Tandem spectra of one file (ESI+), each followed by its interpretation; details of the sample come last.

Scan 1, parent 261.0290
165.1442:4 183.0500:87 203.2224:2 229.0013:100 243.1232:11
Likely metal adduct ion. This scan alone may not settle the call. Estimated probability 0.71. Retention time: 6.4 min.

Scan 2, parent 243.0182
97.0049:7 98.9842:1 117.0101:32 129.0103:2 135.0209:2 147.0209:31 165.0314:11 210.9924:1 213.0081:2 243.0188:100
Reads as calcium adduct ion (CaC9H10NO3Na+). Estimated probability 0.63. Retention time: 6.4 min.

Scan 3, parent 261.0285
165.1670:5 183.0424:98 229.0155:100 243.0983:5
Likely metal adduct ion. This scan alone may not settle the call. Estimated probability 0.70. Retention time: 2.5 min.

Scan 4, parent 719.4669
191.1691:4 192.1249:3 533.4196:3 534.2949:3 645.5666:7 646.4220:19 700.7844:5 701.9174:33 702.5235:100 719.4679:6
Tentative composition C42H61N4O6+. What was isolated is the M+2 isotope of that ion. Retention time: 10.9 min.

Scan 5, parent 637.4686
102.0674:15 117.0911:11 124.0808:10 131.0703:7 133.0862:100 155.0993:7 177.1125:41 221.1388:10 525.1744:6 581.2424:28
By mass alone: 133.0862 C6H13O3+, 131.0703 C6H11O3+, 117.0911 C6H13O2+. Tentative formulas, best first: C37H65O8+ 0.19. Retention time: 10.3 min.

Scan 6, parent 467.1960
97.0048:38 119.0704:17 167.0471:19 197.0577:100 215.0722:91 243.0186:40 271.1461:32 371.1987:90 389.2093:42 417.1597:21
By mass alone: 119.0704 C5H11O3+. Retention time: 6.3 min.

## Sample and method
Source: Homo sapiens
MS platform: LTQ Velos ETD
Material: blood plasma
Clinical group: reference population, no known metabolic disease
Method: LC-MS/MS lipidomics positive mode
Title: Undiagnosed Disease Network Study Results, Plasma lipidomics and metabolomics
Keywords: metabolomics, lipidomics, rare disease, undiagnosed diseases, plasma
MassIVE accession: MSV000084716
